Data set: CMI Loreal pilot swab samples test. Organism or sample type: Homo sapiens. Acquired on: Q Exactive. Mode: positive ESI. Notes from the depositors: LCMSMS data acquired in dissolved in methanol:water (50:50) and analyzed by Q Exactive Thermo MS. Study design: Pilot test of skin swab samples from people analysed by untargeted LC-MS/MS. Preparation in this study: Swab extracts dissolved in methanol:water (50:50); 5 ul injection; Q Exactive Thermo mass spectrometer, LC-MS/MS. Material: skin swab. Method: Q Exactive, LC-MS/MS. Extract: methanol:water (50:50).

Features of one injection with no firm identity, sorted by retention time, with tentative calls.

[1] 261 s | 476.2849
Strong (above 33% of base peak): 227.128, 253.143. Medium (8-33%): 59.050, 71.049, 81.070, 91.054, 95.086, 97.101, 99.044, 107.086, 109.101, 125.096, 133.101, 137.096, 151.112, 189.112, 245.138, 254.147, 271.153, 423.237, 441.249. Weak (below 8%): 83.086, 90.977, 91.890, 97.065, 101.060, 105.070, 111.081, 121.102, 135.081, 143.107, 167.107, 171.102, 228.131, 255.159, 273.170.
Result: Tentative formulas, best first: C23H42NO9+ (score 0.67, explains 87%). The first would be C23H38O9 as [M+NH4]+. Under C23H42NO9+: fragments: 441.249 C23H37O8+, 273.170 C14H25O5+, 255.159 C14H23O4+, 253.143 C14H21O4+, 245.138 C12H21O5+, 227.128 C12H19O4+, 189.112 C9H17O4+, 171.102 C9H15O3+, 167.107 C10H15O2+, 151.112 C10H15O+, 143.107 C8H15O2+, 137.096 C9H13O+, 135.081 C9H11O+, 133.101 C10H13+, 125.096 C8H13O+, 121.102 C9H13+, 111.081 C7H11O+, 109.101 C8H13+, 107.086 C8H11+, 105.070 C8H9+, 101.060 C5H9O2+, 99.044 C5H7O2+, 97.101 C7H13+, 97.065 C6H9O+, 95.086 C7H11+, 91.054 C7H7+, 83.086 C6H11+, 81.070 C6H9+, 71.049 C4H7O+, 59.050 C3H7O+. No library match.

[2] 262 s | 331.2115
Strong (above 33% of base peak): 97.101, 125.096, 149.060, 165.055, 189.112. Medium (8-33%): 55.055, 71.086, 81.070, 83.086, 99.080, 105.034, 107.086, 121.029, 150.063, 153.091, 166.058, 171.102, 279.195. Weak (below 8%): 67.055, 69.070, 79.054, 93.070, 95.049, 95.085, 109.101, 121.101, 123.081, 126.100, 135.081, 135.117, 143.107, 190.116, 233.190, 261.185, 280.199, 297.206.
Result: Ion C17H31O6+, likely [M+H]+ of C17H30O6; structure open.
Assigned peaks: m/z 189.112 C9H17O4+; m/z 171.102 C9H15O3+; m/z 165.055 C9H9O3+; m/z 153.091 C9H13O2+; m/z 149.060 C9H9O2+; m/z 143.107 C8H15O2+; m/z 135.117 C10H15+; m/z 135.081 C9H11O+; m/z 125.096 C8H13O+; m/z 123.081 C8H11O+; m/z 121.101 C9H13+; m/z 121.029 C7H5O2+; m/z 109.101 C8H13+; m/z 107.086 C8H11+; m/z 105.034 C7H5O+; m/z 99.080 C6H11O+; m/z 97.101 C7H13+; m/z 95.085 C7H11+; m/z 95.049 C6H7O+; m/z 93.070 C7H9+; m/z 83.086 C6H11+; m/z 81.070 C6H9+; m/z 79.054 C6H7+; m/z 71.086 C5H11+; m/z 69.070 C5H9+; m/z 67.055 C5H7+; m/z 55.055 C4H7+

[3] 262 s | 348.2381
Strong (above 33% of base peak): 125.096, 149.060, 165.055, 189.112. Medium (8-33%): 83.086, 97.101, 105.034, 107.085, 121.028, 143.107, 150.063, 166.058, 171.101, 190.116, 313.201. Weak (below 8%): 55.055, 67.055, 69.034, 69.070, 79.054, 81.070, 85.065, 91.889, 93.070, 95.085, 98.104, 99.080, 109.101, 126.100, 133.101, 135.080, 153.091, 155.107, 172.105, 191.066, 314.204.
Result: Ion C17H34NO6+, likely [M+NH4]+ of C17H30O6; structure open.
Assigned peaks: m/z 313.201 C17H29O5+ (loss of H2O + NH3); m/z 189.112 C9H17O4+; m/z 171.101 C9H15O3+; m/z 165.055 C9H9O3+; m/z 153.091 C9H13O2+; m/z 149.060 C9H9O2+; m/z 143.107 C8H15O2+; m/z 135.080 C9H11O+; m/z 125.096 C8H13O+; m/z 121.028 C7H5O2+; m/z 107.085 C8H11+; m/z 105.034 C7H5O+; m/z 97.101 C7H13+; m/z 83.086 C6H11+; m/z 55.055 C4H7+

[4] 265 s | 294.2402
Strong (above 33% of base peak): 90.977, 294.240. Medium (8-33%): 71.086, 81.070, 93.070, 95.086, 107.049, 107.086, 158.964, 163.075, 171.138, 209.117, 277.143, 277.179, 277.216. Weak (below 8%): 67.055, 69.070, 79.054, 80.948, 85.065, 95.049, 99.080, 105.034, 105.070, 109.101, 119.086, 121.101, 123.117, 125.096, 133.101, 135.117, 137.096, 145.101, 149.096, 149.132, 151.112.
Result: Ion C16H33NNaO2+, likely [M+Na]+ of C16H33NO2; structure open. This ion alone may not settle the call.
Assigned peaks: m/z 294.240 C16H33NNaO2+ (precursor); m/z 171.138 C10H19O2+; m/z 151.112 C10H15O+; m/z 149.132 C11H17+; m/z 137.096 C9H13O+; m/z 135.117 C10H15+; m/z 133.101 C10H13+; m/z 125.096 C8H13O+; m/z 123.117 C9H15+; m/z 121.101 C9H13+; m/z 119.086 C9H11+; m/z 109.101 C8H13+; m/z 107.086 C8H11+; m/z 105.070 C8H9+; m/z 99.080 C6H11O+; m/z 95.086 C7H11+; m/z 95.049 C6H7O+; m/z 93.070 C7H9+; m/z 85.065 C5H9O+; m/z 81.070 C6H9+; m/z 79.054 C6H7+; m/z 71.086 C5H11+; m/z 69.070 C5H9+; m/z 67.055 C5H7+

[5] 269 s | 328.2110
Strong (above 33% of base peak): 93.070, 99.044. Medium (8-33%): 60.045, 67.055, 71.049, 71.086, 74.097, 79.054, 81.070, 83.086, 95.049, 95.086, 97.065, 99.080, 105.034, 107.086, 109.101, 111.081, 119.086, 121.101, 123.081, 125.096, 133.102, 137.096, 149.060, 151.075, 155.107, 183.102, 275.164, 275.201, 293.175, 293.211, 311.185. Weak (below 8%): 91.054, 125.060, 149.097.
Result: Ion C17H30NO5+, likely [M+NH4]+ of C17H26O5; structure open. This scan alone may not settle the call.
Assigned peaks: m/z 311.185 C17H27O5+ (loss of NH3); m/z 293.175 C17H25O4+ (loss of H2O + NH3); m/z 275.164 C17H23O3+ (loss of 2 H2O + NH3); m/z 183.102 C10H15O3+; m/z 155.107 C9H15O2+; m/z 151.075 C9H11O2+; m/z 149.097 C10H13O+; m/z 149.060 C9H9O2+; m/z 137.096 C9H13O+; m/z 133.102 C10H13+; m/z 125.096 C8H13O+; m/z 125.060 C7H9O2+; m/z 123.081 C8H11O+; m/z 121.101 C9H13+; m/z 119.086 C9H11+; m/z 111.081 C7H11O+; m/z 109.101 C8H13+; m/z 107.086 C8H11+; m/z 105.034 C7H5O+; m/z 99.080 C6H11O+; m/z 99.044 C5H7O2+; m/z 97.065 C6H9O+; m/z 95.086 C7H11+; m/z 95.049 C6H7O+; m/z 93.070 C7H9+; m/z 91.054 C7H7+; m/z 83.086 C6H11+; m/z 81.070 C6H9+; m/z 79.054 C6H7+; m/z 71.086 C5H11+; m/z 71.049 C4H7O+; m/z 67.055 C5H7+

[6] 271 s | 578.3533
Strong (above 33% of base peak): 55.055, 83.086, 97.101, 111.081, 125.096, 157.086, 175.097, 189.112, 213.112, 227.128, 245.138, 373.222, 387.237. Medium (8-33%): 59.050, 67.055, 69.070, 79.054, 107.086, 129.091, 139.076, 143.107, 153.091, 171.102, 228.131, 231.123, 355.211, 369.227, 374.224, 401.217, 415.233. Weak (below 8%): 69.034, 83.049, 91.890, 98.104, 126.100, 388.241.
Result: Tentative composition C28H52NO11+.
Assigned peaks: m/z 415.233 C21H35O8+; m/z 401.217 C20H33O8+; m/z 373.222 C19H33O7+; m/z 369.227 C20H33O6+; m/z 355.211 C19H31O6+; m/z 245.138 C12H21O5+; m/z 231.123 C11H19O5+; m/z 227.128 C12H19O4+; m/z 213.112 C11H17O4+; m/z 189.112 C9H17O4+; m/z 175.097 C8H15O4+; m/z 171.102 C9H15O3+; m/z 157.086 C8H13O3+; m/z 153.091 C9H13O2+; m/z 143.107 C8H15O2+; m/z 139.076 C8H11O2+; m/z 129.091 C7H13O2+; m/z 125.096 C8H13O+; m/z 111.081 C7H11O+; m/z 107.086 C8H11+; m/z 97.101 C7H13+; m/z 83.086 C6H11+; m/z 83.049 C5H7O+; m/z 79.054 C6H7+; m/z 69.070 C5H9+; m/z 69.034 C4H5O+; m/z 67.055 C5H7+; m/z 59.050 C3H7O+; m/z 55.055 C4H7+

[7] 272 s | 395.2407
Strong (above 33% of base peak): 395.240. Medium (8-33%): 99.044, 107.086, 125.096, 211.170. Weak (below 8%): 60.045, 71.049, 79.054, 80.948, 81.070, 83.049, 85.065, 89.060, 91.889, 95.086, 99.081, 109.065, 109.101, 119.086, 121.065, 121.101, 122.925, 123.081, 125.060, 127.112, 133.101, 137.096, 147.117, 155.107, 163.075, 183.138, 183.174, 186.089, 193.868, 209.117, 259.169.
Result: Low-mass fragments fit 155.107 C9H15O2+, 147.117 C11H15+, 137.096 C9H13O+, 133.101 C10H13+, 127.112 C8H15O+, 125.096 C8H13O+, 125.060 C7H9O2+, 123.081 C8H11O+, 121.101 C9H13+, 121.065 C8H9O+, 119.086 C9H11+, 109.101 C8H13+, 109.065 C7H9O+, 107.086 C8H11+, 99.081 C6H11O+, 99.044 C5H7O2+, 95.086 C7H11+, 89.060 C4H9O2+, 85.065 C5H9O+, 83.049 C5H7O+, 81.070 C6H9+, 79.054 C6H7+, 71.049 C4H7O+, 60.045 C2H6NO+. Formula: undetermined. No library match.

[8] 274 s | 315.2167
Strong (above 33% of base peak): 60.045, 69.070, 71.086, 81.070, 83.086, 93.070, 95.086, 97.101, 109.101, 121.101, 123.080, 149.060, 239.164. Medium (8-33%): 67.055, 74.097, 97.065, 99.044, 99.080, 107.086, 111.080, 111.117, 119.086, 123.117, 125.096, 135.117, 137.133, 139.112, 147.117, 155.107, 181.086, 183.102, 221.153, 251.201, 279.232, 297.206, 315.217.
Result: Ion C17H31O5+, likely [M+H]+ of C17H30O5; structure open.
Assigned peaks: m/z 315.217 C17H31O5+ (precursor); m/z 297.206 C17H29O4+ (loss of H2O); m/z 251.201 C16H27O2+ (loss of CH2O2 + H2O); m/z 239.164 C14H23O3+ (loss of C3H8O2); m/z 221.153 C14H21O2+ (loss of C3H10O3); m/z 183.102 C10H15O3+; m/z 155.107 C9H15O2+; m/z 149.060 C9H9O2+; m/z 147.117 C11H15+; m/z 139.112 C9H15O+; m/z 137.133 C10H17+; m/z 135.117 C10H15+; m/z 125.096 C8H13O+; m/z 123.117 C9H15+; m/z 123.080 C8H11O+; m/z 121.101 C9H13+; m/z 119.086 C9H11+; m/z 111.117 C8H15+; m/z 111.080 C7H11O+; m/z 109.101 C8H13+; m/z 107.086 C8H11+; m/z 99.080 C6H11O+; m/z 99.044 C5H7O2+; m/z 97.101 C7H13+; m/z 97.065 C6H9O+; m/z 95.086 C7H11+; m/z 93.070 C7H9+; m/z 83.086 C6H11+; m/z 81.070 C6H9+; m/z 71.086 C5H11+; m/z 69.070 C5H9+; m/z 67.055 C5H7+

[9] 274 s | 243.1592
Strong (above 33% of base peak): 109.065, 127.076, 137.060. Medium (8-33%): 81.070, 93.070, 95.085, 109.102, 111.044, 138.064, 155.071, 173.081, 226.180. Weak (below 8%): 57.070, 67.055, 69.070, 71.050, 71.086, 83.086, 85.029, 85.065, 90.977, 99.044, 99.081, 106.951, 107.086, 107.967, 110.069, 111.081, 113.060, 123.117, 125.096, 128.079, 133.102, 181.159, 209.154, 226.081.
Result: Ion C13H23O4+, likely [M+H]+ of C13H22O4; structure open.
Assigned peaks: m/z 173.081 C8H13O4+ (loss of C5H10); m/z 155.071 C8H11O3+ (loss of C5H12O); m/z 133.102 C10H13+; m/z 127.076 C7H11O2+; m/z 111.081 C7H11O+; m/z 111.044 C6H7O2+; m/z 109.102 C8H13+; m/z 109.065 C7H9O+; m/z 107.086 C8H11+; m/z 99.081 C6H11O+; m/z 95.085 C7H11+; m/z 93.070 C7H9+; m/z 85.065 C5H9O+; m/z 85.029 C4H5O2+; m/z 83.086 C6H11+; m/z 81.070 C6H9+; m/z 71.086 C5H11+; m/z 71.050 C4H7O+; m/z 67.055 C5H7+

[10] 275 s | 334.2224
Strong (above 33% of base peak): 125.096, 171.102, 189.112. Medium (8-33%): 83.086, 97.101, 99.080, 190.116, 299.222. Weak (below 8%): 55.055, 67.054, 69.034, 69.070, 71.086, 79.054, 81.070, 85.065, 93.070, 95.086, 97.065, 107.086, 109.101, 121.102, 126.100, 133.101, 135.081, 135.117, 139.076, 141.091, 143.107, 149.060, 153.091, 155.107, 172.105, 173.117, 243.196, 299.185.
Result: Ion C16H32NO6+, likely [M+NH4]+ of C16H28O6; structure open.
Structure candidates for C16H28O6 [M+NH4]+, most likely first: 9-(hexanoyloxymethoxy)-9-oxononanoic acid, CCCCCC(=O)OCOC(=O)CCCCCCCC(=O)O: 29%; not listed: 71%
Assigned peaks: m/z 299.185 C16H27O5+ (loss of H2O + NH3); m/z 243.196 C14H27O3+ (loss of C2H5NO3); m/z 189.112 C9H17O4+; m/z 173.117 C9H17O3+; m/z 171.102 C9H15O3+; m/z 153.091 C9H13O2+; m/z 143.107 C8H15O2+; m/z 139.076 C8H11O2+; m/z 125.096 C8H13O+; m/z 109.101 C8H13+; m/z 107.086 C8H11+; m/z 99.080 C6H11O+; m/z 97.101 C7H13+; m/z 95.086 C7H11+; m/z 85.065 C5H9O+; m/z 83.086 C6H11+; m/z 81.070 C6H9+; m/z 79.054 C6H7+; m/z 71.086 C5H11+; m/z 69.070 C5H9+; m/z 55.055 C4H7+

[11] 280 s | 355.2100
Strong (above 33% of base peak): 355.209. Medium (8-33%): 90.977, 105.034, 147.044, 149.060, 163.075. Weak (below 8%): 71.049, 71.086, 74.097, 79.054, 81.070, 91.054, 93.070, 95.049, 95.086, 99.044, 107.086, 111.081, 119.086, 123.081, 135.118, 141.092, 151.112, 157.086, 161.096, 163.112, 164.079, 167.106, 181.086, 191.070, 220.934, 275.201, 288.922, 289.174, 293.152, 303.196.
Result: Tentative composition C17H32NaO6+. This ion alone may not settle the call.
Assigned peaks: m/z 355.209 C17H32NaO6+ (precursor); m/z 181.086 C10H13O3+; m/z 167.106 C10H15O2+; m/z 163.112 C11H15O+; m/z 163.075 C10H11O2+; m/z 161.096 C11H13O+; m/z 157.086 C8H13O3+; m/z 151.112 C10H15O+; m/z 149.060 C9H9O2+; m/z 147.044 C9H7O2+; m/z 141.092 C8H13O2+; m/z 135.118 C10H15+; m/z 123.081 C8H11O+; m/z 119.086 C9H11+; m/z 111.081 C7H11O+; m/z 107.086 C8H11+; m/z 105.034 C7H5O+; m/z 99.044 C5H7O2+; m/z 95.086 C7H11+; m/z 95.049 C6H7O+; m/z 93.070 C7H9+; m/z 91.054 C7H7+; m/z 81.070 C6H9+; m/z 79.054 C6H7+; m/z 71.086 C5H11+; m/z 71.049 C4H7O+

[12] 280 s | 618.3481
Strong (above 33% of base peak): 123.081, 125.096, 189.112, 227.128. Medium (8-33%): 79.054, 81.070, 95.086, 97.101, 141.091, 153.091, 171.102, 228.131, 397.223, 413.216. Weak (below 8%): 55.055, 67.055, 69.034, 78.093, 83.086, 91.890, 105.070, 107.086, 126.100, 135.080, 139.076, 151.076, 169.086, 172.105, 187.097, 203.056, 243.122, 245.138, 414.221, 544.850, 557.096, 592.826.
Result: Tentative formulas, best first: C30H52NO12+ (score 0.82, explains 97%). Under C30H52NO12+: peaks explained: 413.216 C21H33O8+, 397.223 C21H33O7+, 245.138 C12H21O5+, 243.122 C12H19O5+, 227.128 C12H19O4+, 189.112 C9H17O4+, 187.097 C9H15O4+, 171.102 C9H15O3+, 169.086 C9H13O3+, 153.091 C9H13O2+, 151.076 C9H11O2+, 141.091 C8H13O2+, 135.080 C9H11O+, 125.096 C8H13O+, 123.081 C8H11O+, 107.086 C8H11+, 105.070 C8H9+, 97.101 C7H13+, 95.086 C7H11+, 83.086 C6H11+, 81.070 C6H9+, 79.054 C6H7+, 67.055 C5H7+, 55.055 C4H7+. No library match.

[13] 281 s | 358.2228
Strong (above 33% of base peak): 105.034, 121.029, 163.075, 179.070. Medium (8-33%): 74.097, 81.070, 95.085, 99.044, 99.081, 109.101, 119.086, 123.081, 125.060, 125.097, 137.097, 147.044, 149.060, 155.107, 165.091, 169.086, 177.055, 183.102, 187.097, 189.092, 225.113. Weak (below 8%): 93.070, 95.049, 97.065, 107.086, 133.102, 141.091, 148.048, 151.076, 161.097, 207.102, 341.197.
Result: Tentative composition C18H32NO6+. This ion alone may not settle the call.
Assigned peaks: m/z 341.197 C18H29O6+ (loss of NH3); m/z 225.113 C12H17O4+; m/z 189.092 C12H13O2+; m/z 187.097 C9H15O4+; m/z 183.102 C10H15O3+; m/z 179.070 C10H11O3+; m/z 177.055 C10H9O3+; m/z 169.086 C9H13O3+; m/z 165.091 C10H13O2+; m/z 163.075 C10H11O2+; m/z 161.097 C11H13O+; m/z 155.107 C9H15O2+; m/z 151.076 C9H11O2+; m/z 149.060 C9H9O2+; m/z 147.044 C9H7O2+; m/z 141.091 C8H13O2+; m/z 137.097 C9H13O+; m/z 133.102 C10H13+; m/z 125.097 C8H13O+; m/z 125.060 C7H9O2+; m/z 123.081 C8H11O+; m/z 121.029 C7H5O2+; m/z 119.086 C9H11+; m/z 109.101 C8H13+; m/z 107.086 C8H11+; m/z 105.034 C7H5O+; m/z 99.081 C6H11O+; m/z 99.044 C5H7O2+; m/z 97.065 C6H9O+; m/z 95.085 C7H11+; m/z 95.049 C6H7O+; m/z 93.070 C7H9+; m/z 81.070 C6H9+; m/z 74.097 C4H12N+

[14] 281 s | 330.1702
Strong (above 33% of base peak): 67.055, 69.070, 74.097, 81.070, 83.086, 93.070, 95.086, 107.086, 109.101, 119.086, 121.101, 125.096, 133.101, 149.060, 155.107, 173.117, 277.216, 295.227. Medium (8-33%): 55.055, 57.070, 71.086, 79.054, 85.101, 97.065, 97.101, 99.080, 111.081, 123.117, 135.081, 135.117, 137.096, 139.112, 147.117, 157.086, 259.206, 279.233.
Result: Ion formula C19H24NO4+; adduct and structure open. This scan alone may not settle the call.
Assigned peaks: m/z 173.117 C9H17O3+; m/z 157.086 C8H13O3+; m/z 155.107 C9H15O2+; m/z 149.060 C9H9O2+; m/z 147.117 C11H15+; m/z 139.112 C9H15O+; m/z 137.096 C9H13O+; m/z 135.117 C10H15+; m/z 135.081 C9H11O+; m/z 133.101 C10H13+; m/z 125.096 C8H13O+; m/z 123.117 C9H15+; m/z 121.101 C9H13+; m/z 119.086 C9H11+; m/z 111.081 C7H11O+; m/z 109.101 C8H13+; m/z 107.086 C8H11+; m/z 99.080 C6H11O+; m/z 97.101 C7H13+; m/z 97.065 C6H9O+; m/z 95.086 C7H11+; m/z 93.070 C7H9+; m/z 85.101 C6H13+; m/z 83.086 C6H11+; m/z 81.070 C6H9+; m/z 79.054 C6H7+; m/z 71.086 C5H11+; m/z 69.070 C5H9+; m/z 67.055 C5H7+; m/z 57.070 C4H9+; m/z 55.055 C4H7+

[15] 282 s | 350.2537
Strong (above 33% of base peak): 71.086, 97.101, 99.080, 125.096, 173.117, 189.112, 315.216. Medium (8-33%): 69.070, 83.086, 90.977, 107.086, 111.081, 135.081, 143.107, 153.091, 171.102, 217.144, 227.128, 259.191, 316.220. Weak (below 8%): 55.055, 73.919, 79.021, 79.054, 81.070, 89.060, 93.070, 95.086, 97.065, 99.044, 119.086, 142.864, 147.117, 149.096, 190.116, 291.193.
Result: Tentative composition C17H36NO6+.
Assigned peaks: m/z 315.216 C17H31O5+ (loss of H2O + NH3); m/z 259.191 C14H27O4+ (loss of C3H9NO2); m/z 217.144 C11H21O4+; m/z 189.112 C9H17O4+; m/z 173.117 C9H17O3+; m/z 171.102 C9H15O3+; m/z 153.091 C9H13O2+; m/z 149.096 C10H13O+; m/z 147.117 C11H15+; m/z 143.107 C8H15O2+; m/z 135.081 C9H11O+; m/z 125.096 C8H13O+; m/z 119.086 C9H11+; m/z 111.081 C7H11O+; m/z 107.086 C8H11+; m/z 99.080 C6H11O+; m/z 99.044 C5H7O2+; m/z 97.101 C7H13+; m/z 97.065 C6H9O+; m/z 95.086 C7H11+; m/z 93.070 C7H9+; m/z 89.060 C4H9O2+; m/z 83.086 C6H11+; m/z 81.070 C6H9+; m/z 79.054 C6H7+; m/z 71.086 C5H11+; m/z 69.070 C5H9+; m/z 55.055 C4H7+

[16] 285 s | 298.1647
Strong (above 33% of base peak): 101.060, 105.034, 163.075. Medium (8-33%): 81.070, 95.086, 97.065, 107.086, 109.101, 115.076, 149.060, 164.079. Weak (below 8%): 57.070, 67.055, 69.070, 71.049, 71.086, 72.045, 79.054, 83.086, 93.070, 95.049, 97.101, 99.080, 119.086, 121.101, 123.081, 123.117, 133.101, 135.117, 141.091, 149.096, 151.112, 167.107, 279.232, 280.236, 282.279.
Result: Tentative composition C15H24NO5+. This ion alone may not settle the call.
Assigned peaks: m/z 163.075 C10H11O2+; m/z 149.060 C9H9O2+; m/z 141.091 C8H13O2+; m/z 135.117 C10H15+; m/z 123.081 C8H11O+; m/z 121.101 C9H13+; m/z 119.086 C9H11+; m/z 115.076 C6H11O2+; m/z 109.101 C8H13+; m/z 107.086 C8H11+; m/z 105.034 C7H5O+; m/z 101.060 C5H9O2+; m/z 97.101 C7H13+; m/z 97.065 C6H9O+; m/z 95.086 C7H11+; m/z 83.086 C6H11+; m/z 81.070 C6H9+; m/z 71.086 C5H11+; m/z 69.070 C5H9+; m/z 67.055 C5H7+
